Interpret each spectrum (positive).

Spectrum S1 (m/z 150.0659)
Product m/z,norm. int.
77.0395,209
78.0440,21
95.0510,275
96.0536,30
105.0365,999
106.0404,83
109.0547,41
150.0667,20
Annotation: C7H8N3O+; most likely C7H7N3O as [M+H]+. No structure assigned. Some main peaks are unassigned, so the spectrum may be mixed. Eluted at 101 s.

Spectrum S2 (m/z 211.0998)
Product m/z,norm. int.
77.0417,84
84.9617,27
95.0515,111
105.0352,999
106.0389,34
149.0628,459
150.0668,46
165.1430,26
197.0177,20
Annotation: Tentative formulas, best first: C8H19O4S+ 0.28. Eluted at 102 s.

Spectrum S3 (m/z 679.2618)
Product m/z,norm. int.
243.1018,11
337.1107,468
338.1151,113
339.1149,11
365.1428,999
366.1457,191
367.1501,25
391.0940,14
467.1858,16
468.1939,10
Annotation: Tentative formulas, best first: C33H43O15+ 0.44. Eluted at 112 s.

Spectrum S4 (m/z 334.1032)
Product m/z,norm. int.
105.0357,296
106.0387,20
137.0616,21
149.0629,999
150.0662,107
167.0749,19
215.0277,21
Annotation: Tentative formulas, best first: C16H17FN3O2S+ 0.15; C19H16N3OS+ 0.14. Eluted at 121 s.

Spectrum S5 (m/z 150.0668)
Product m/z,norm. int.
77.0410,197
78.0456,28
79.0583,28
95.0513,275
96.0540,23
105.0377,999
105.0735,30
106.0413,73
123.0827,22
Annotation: Ion formula probably C7H8N3O+. A better scan would help confirm this. Some main peaks are unassigned, so the spectrum may be mixed. Eluted at 141 s.

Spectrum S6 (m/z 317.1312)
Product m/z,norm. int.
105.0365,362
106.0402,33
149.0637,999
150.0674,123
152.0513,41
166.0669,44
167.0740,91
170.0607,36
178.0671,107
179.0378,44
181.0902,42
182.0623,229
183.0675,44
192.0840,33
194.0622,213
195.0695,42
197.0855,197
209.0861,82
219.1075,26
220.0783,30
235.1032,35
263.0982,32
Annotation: Ion formula probably C18H19O5+. The selected precursor is its M+2 isotope peak. Eluted at 151 s.

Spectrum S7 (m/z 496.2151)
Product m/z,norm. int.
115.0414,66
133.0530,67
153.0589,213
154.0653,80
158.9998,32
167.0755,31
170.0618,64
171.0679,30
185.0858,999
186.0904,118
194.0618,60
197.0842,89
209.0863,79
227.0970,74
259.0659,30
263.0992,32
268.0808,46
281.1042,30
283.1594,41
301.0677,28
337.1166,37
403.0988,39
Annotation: Tentative formulas, best first: C28H34NO5S+ 0.20. Eluted at 152 s.

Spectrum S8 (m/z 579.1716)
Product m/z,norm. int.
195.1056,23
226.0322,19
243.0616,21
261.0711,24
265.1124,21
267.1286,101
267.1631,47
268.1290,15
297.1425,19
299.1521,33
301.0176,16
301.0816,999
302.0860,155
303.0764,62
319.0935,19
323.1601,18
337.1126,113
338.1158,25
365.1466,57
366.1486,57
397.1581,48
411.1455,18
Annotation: Tentative formulas, best first: C31H33O7P2+ 0.13. Eluted at 159 s.

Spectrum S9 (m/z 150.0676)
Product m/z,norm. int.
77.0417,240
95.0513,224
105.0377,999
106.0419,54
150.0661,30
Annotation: Ion formula probably C7H8N3O+. A better scan would help confirm this. Some main peaks are unassigned, so the spectrum may be mixed. Eluted at 163 s.

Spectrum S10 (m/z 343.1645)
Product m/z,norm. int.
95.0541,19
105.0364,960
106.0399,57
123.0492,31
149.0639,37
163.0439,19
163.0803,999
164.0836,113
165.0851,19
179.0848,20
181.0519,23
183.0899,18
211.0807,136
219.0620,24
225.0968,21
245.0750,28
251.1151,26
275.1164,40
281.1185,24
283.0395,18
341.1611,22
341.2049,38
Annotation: Ion formula probably C19H23N2O4+. Another ion of the same compound would help confirm this. Some main peaks are unassigned, so the spectrum may be mixed. Eluted at 166 s.

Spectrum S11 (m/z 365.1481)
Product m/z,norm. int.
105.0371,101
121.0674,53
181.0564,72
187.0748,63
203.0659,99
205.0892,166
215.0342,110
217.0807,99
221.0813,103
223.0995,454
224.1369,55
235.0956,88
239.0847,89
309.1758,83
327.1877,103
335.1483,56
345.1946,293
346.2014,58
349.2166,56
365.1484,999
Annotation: Ion formula probably C19H22N2NaO4+. Another ion of the same compound would help confirm this. Eluted at 185 s.
Assigned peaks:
- 365.1484 precursor
- 203.0659 C10H12NaO3+

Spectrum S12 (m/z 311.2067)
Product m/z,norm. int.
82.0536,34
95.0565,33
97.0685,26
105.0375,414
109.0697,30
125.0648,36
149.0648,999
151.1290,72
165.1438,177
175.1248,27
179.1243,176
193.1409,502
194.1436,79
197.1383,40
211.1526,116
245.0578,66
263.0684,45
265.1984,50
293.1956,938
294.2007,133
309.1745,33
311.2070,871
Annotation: Ion formula probably C15H27N4O3+. Another ion of the same compound would help confirm this. Eluted at 195 s.

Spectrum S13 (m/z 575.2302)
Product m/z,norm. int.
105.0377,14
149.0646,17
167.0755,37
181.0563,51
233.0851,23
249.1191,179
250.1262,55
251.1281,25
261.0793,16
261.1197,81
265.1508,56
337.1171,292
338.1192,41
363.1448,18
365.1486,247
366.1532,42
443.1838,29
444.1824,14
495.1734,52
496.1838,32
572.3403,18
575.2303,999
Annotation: C31H36NaO9+; most likely C31H36O9 as [M+Na]+. No structure assigned. A better scan would help confirm this. Eluted at 197 s.
Assigned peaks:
- 575.2303 precursor
- 443.1838 C26H28NaO5+
- 365.1486 C24H22NaO2+
- 337.1171 C22H18NaO2+
- 261.0793 C14H13O5+

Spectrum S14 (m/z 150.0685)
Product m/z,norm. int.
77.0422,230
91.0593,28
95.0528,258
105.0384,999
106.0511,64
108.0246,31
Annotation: Tentative formulas, best first: C4H12N3OS+ 0.09. Eluted at 197 s.

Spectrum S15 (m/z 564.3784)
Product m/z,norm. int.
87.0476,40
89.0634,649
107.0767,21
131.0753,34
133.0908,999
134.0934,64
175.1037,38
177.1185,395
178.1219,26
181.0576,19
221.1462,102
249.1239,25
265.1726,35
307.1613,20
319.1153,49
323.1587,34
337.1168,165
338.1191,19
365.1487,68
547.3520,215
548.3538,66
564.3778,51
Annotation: Ion formula probably C28H54NO10+. The call may need more than this one scan. Some main peaks are unassigned, so the spectrum may be mixed. Eluted at 198 s.

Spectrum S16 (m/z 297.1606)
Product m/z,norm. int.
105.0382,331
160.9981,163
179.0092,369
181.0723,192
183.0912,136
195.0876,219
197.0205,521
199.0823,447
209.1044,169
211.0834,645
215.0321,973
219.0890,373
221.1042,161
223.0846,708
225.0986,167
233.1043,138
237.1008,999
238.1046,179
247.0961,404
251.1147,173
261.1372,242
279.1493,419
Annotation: C18H21N2O2+; most likely C18H20N2O2 as [M+H]+. No structure assigned. Some main peaks are unassigned, so the spectrum may be mixed. Eluted at 226 s.

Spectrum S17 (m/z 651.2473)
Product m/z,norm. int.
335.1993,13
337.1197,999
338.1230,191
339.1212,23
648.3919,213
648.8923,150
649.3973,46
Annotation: Ion formula probably C32H46Cl2NaO8+. Another ion of the same compound would help confirm this. Eluted at 247 s.

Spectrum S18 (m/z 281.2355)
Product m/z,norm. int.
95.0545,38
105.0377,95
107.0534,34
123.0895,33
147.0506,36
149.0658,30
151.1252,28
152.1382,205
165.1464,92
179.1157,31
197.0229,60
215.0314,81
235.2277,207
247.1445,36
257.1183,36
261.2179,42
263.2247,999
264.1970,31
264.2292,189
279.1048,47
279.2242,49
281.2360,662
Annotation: Neutral losses: H2O to 263.2247. Tentative formulas, best first: C15H29N4O+ 0.22. Eluted at 249 s.

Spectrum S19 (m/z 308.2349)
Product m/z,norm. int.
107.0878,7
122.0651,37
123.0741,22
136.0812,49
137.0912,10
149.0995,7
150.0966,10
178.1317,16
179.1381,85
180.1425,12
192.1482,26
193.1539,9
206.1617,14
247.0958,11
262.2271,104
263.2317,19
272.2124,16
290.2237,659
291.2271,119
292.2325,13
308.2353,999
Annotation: Neutral losses: H2O to 290.2237, CH2O2 to 262.2271. Tentative formulas, best first: C17H30N3O2+ 0.43. Eluted at 253 s.

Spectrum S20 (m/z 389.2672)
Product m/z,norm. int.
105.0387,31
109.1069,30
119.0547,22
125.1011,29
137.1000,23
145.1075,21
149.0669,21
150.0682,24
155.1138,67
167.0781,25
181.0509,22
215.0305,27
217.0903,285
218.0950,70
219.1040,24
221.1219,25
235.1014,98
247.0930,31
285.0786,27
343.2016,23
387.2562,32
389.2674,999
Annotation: Ion formula probably C24H37O4+. A better scan would help confirm this. Eluted at 254 s.

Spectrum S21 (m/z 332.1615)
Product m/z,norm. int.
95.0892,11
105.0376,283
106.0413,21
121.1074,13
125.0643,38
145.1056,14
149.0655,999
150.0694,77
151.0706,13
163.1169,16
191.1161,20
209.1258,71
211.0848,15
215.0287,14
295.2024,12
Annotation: Ion formula probably C17H22N3O4+. Another ion of the same compound would help confirm this. Some main peaks are unassigned, so the spectrum may be mixed. Eluted at 259 s.

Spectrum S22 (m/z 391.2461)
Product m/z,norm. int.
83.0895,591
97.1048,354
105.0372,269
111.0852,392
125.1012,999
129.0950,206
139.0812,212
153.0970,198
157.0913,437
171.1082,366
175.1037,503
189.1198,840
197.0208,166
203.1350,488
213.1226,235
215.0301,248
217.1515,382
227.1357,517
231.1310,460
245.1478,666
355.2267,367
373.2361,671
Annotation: Ion formula probably C21H36NaO5+. Another ion of the same compound would help confirm this. Some main peaks are unassigned, so the spectrum may be mixed. Eluted at 266 s.

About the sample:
Organism or sample type: Homo sapiens
Instrument: maXis
Preparation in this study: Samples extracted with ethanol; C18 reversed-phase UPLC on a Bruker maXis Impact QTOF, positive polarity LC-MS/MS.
Clinical group: healthy late preterm infant
Method: C18 RP-UPLC maXis Impact positive mode
Material: oral cavity swab
Tags: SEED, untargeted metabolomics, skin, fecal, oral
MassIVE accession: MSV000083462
